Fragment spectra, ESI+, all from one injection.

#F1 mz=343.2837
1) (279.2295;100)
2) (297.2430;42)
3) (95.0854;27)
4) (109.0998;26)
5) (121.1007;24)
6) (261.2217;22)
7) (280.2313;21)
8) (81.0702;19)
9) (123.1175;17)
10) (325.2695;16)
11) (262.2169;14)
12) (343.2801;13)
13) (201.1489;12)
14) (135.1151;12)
Best ion formula, uncertain: C20H39O4+. This scan alone may not settle the call. It comes off at 8.0 min.

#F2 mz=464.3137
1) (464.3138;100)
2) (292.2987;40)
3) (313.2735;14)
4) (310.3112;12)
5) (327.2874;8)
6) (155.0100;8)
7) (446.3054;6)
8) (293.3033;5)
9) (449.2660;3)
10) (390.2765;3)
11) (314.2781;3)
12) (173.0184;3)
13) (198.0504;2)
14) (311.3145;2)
A weak lead: LPE O-18:2, C23H46NO6P, [M+H]+. (p = 0.54). It comes off at 8.0 min.
Peak assignments: 155.0100 C3H8O5P+; 292.2987 C20H38N+; 310.3112 C20H40NO+; 313.2735 C19H37O3+; 327.2874 C20H39O3+; 390.2765 C20H41NO4P+ (C3H6O2 lost); 464.3138 C23H47NO6P+ precursor

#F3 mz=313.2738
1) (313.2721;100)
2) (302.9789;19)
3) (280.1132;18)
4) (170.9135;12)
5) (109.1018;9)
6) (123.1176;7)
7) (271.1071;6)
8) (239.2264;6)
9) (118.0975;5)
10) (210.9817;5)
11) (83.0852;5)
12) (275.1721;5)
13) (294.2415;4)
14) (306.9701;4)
Small ions: 123.1176 C9H15+, 109.1018 C8H13+, 83.0852 C6H11+. It comes off at 8.0 min.

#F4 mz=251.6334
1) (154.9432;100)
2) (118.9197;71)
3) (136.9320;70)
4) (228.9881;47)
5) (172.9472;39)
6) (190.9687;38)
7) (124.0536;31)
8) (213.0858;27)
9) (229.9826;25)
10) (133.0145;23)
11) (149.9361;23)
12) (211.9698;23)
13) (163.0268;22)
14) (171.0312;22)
Reads as inorganic or metal-containing ion. This scan alone may not settle the call. (p = 0.66). It comes off at 8.0 min.

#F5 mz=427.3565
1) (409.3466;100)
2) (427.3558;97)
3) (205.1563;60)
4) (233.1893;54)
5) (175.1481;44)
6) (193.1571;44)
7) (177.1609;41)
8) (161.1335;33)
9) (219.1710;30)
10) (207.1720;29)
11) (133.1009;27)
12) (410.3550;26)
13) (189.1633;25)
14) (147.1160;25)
Ion C29H47O2+, likely [M+H]+ of C29H46O2; structure open. Class: Prenol lipids. (p = 0.82). It comes off at 8.0 min.
Peak assignments: 133.1009 C10H13+; 147.1160 C11H15+; 175.1481 C13H19+; 189.1633 C14H21+; 233.1893 C16H25O+; 409.3466 C29H45O+ (H2O lost); 410.3550 C29H46O+•; 427.3558 C29H47O2+ precursor

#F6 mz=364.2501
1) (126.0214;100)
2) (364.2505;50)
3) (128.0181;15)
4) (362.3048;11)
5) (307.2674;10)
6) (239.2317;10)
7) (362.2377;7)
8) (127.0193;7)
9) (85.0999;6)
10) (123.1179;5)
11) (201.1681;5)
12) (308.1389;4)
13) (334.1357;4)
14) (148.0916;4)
Tentatively Tau-C16:0, CCCCCCCCCCCCCCCC(=O)NCCS(=O)(=O)O or a related isomer (C18H37NO4S, [M+H]+). Class: Fatty Acyls. This scan alone may not settle the call. (p = 0.69). It comes off at 8.1 min.
Possible structures for C18H37NO4S [M+H]+ (probability): Tau-C16:0, CCCCCCCCCCCCCCCC(=O)NCCS(=O)(=O)O 39%; none of these 61%
Peak assignments: 126.0214 C2H8NO3S+; 201.1681 C12H25S+; 364.2505 C18H38NO4S+ precursor

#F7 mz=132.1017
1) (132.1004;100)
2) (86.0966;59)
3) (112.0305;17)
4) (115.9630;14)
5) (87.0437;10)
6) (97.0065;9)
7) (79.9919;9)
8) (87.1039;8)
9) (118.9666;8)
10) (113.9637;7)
Ion C6H14NO2+, likely [M+H]+ of C6H13NO2; structure open. Class: Carboxylic acids and derivatives. (p = 0.89). It comes off at 8.1 min.
Possible structures for C6H13NO2 [M+H]+ (probability): Leucine, CC(C)CC(N)C(=O)O 41%; Isoleucine, CCC(C)C(N)C(=O)O 9%; none of these 50%
Peak assignments: 86.0966 C5H12N+ (CH2O2 lost); 87.0437 C4H7O2+ (C2H7N lost); 132.1004 C6H14NO2+ precursor

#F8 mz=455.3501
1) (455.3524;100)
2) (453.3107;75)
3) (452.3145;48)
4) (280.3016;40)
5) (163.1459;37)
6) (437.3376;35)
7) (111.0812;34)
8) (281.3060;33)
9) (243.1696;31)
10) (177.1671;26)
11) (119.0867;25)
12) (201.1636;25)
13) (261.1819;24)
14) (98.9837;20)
The ion is C30H47O3+. Some main peaks are unassigned, so the spectrum may be mixed. It comes off at 8.1 min.

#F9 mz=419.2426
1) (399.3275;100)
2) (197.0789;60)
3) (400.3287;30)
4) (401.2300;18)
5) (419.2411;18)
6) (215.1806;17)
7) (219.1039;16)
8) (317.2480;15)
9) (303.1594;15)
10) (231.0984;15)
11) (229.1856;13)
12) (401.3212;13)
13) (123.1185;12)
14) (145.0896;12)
Best ion formula, uncertain: C24H35O6+. Some main peaks are unassigned, so the spectrum may be mixed. It comes off at 8.1 min.

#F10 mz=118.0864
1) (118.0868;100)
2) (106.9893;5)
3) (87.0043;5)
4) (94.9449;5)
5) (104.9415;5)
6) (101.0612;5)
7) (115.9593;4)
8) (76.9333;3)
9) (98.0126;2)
Best ion formula, uncertain: C5H12NO2+. It comes off at 8.1 min.

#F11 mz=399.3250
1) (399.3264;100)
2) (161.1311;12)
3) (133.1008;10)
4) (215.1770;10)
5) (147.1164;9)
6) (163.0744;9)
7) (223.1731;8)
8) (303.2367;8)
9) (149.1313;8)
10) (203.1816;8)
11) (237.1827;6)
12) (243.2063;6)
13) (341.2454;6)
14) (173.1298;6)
The ion is C27H43O2+. It comes off at 8.1 min.

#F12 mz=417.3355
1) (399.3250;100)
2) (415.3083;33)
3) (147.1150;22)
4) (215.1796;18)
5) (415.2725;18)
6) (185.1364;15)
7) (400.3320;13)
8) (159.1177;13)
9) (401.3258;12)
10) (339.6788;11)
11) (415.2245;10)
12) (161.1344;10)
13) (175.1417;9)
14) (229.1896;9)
The ion is C27H45O3+. It comes off at 8.1 min.

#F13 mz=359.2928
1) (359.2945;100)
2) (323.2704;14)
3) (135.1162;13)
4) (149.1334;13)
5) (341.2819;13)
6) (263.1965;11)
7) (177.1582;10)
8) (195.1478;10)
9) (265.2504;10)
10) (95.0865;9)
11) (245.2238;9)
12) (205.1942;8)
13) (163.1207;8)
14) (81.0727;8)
The ion is C24H39O2+. This scan alone may not settle the call. It comes off at 8.1 min.

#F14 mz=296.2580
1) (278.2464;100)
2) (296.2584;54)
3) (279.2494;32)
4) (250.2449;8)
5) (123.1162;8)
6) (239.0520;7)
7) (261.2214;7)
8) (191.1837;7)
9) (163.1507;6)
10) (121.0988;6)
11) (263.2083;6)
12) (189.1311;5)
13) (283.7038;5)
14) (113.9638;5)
The ion is C18H34NO2+. (p = 0.99). It comes off at 8.2 min.
Peak assignments: 123.1162 C9H15+; 261.2214 C18H29O+ (H2O + NH3 lost); 278.2464 C18H32NO+ (H2O lost); 296.2584 C18H34NO2+ precursor

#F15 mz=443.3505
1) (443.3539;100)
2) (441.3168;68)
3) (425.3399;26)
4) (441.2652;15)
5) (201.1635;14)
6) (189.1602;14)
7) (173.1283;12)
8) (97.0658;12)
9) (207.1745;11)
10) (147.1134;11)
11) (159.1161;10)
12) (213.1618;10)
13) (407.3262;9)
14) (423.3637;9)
The ion is C29H47O3+. It comes off at 8.2 min.

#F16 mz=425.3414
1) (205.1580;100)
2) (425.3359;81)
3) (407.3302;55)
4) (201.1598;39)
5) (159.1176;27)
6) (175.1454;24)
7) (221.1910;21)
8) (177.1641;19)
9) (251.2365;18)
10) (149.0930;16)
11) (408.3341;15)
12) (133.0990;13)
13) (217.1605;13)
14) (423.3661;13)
Neutral losses: H2O to 407.3302. Small ions: 159.1176 C12H15+. It comes off at 8.2 min.

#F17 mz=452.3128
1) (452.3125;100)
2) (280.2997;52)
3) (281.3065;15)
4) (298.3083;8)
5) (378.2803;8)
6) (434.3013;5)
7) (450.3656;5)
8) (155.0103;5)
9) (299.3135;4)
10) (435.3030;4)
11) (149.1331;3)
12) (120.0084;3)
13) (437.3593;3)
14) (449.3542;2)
Likely the lipid LPE O-17:1 (C22H46NO6P, [M+H]+). (p = 0.75). It comes off at 8.2 min.
Peak assignments: 149.1331 C11H17+; 155.0103 C3H8O5P+; 280.2997 C19H38N+; 298.3083 C19H40NO+; 434.3013 C22H45NO5P+ (H2O lost); 452.3125 C22H47NO6P+ precursor

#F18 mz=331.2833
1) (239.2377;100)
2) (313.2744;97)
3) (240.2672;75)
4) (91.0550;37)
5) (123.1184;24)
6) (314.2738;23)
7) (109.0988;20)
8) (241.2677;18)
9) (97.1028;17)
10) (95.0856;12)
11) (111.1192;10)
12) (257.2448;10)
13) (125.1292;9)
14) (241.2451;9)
Ion C19H39O4+, likely [M+H]+ of C19H38O4; structure open. (p = 0.87). It comes off at 8.3 min.
Peak assignments: 91.0550 C7H7+; 95.0856 C7H11+; 239.2377 C16H31O+ (C3H8O3 lost); 313.2744 C19H37O3+ (H2O lost)

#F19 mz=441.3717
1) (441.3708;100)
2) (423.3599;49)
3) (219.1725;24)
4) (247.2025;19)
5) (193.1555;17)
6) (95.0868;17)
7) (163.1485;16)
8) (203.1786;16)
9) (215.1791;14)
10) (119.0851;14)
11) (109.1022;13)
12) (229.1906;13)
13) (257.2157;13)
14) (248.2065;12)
The ion is C30H49O2+. This scan alone may not settle the call. It comes off at 8.3 min.

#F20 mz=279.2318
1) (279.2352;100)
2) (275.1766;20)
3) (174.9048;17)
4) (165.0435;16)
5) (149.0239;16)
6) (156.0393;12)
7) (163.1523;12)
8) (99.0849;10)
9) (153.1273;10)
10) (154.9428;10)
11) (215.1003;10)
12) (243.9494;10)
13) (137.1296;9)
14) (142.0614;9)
Not annotated. It comes off at 8.3 min.

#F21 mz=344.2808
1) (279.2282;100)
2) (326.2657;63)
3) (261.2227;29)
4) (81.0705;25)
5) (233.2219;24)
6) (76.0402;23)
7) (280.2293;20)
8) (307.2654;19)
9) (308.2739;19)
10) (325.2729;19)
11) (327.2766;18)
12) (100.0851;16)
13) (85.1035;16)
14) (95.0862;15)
Small ions: 95.0862 C7H11+, 81.0705 C6H9+. It comes off at 8.3 min.

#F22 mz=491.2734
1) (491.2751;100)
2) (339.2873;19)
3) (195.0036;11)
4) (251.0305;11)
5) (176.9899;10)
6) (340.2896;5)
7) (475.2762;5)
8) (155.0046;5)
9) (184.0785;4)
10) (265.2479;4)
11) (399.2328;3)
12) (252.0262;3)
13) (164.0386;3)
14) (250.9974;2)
Best ion formula, uncertain: C22H45NaO8P+. This scan alone may not settle the call. It comes off at 8.3 min.

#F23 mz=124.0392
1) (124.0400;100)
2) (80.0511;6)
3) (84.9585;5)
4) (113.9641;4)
Best ion formula, uncertain: C6H6NO2+. This scan alone may not settle the call. It comes off at 8.4 min.

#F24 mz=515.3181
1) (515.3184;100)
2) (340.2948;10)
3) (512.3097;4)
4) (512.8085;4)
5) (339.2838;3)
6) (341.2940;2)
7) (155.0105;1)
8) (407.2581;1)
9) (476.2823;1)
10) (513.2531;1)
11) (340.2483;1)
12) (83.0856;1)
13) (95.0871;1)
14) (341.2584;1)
Best ion formula, uncertain: C25H48NaO9+. It comes off at 8.4 min.

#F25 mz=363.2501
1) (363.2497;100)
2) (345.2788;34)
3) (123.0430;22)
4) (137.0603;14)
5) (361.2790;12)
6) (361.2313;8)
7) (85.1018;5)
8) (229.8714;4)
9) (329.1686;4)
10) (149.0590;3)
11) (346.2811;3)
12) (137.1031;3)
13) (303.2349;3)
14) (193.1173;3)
Best ion formula, uncertain: C20H36NaO4+. This scan alone may not settle the call. It comes off at 8.4 min.

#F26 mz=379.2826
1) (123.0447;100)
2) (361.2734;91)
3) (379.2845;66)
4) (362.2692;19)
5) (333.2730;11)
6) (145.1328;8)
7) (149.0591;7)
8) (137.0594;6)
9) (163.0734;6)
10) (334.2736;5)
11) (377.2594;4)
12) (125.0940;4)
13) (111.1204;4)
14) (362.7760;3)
The ion is C23H39O4+. This scan alone may not settle the call. (p = 0.94). It comes off at 8.5 min.
Peak assignments: 123.0447 C7H7O2+; 137.0594 C8H9O2+; 149.0591 C9H9O2+; 361.2734 C23H37O3+ (H2O lost); 379.2845 C23H39O4+ precursor

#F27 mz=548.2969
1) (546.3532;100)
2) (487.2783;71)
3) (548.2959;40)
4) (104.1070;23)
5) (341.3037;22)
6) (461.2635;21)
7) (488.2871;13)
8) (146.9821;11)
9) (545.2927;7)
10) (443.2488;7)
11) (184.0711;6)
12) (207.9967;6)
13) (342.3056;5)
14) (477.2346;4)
The ion is C24H48NNaO9P+. Class: Glycerophospholipids. (p = 0.97). It comes off at 8.5 min.
Peak assignments: 104.1070 C5H14NO+; 146.9821 C2H5NaO4P+; 207.9967 C3H8NNaO6P+; 341.3037 C21H41O3+; 487.2783 C23H45NaO7P+ (CH3NO2 lost); 548.2959 C24H48NNaO9P+ precursor

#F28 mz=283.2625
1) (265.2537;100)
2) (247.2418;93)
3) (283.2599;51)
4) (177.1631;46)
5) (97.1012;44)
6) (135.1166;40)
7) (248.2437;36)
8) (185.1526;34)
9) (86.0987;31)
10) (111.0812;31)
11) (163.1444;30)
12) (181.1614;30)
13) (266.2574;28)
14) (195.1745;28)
Neutral losses: 2 H2O to 247.2418. Small ions: 111.0812 C7H11O+, 97.1012 C7H13+. It comes off at 8.5 min.

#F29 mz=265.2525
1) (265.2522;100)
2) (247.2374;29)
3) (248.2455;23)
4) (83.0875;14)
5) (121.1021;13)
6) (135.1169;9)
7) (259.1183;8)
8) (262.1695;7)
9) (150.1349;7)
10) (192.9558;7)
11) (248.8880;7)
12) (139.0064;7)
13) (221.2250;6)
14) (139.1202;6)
Best ion formula, uncertain: C18H33O+. It comes off at 8.5 min.

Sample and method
Sample origin: Mus musculus
MS platform: maXis
Genotype: wild type
Strain: C57Bl/6
Antibiotics: none
Treatment: normal chow diet
Method: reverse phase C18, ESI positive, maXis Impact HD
Time: 6 months
Extract: ethanol-water (9:1)
Material: feces
Data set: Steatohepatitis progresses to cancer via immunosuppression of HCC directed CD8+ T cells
Tags: Steatohepatitis, cancer, immunosuppression, NASH, NAFLD, HCC
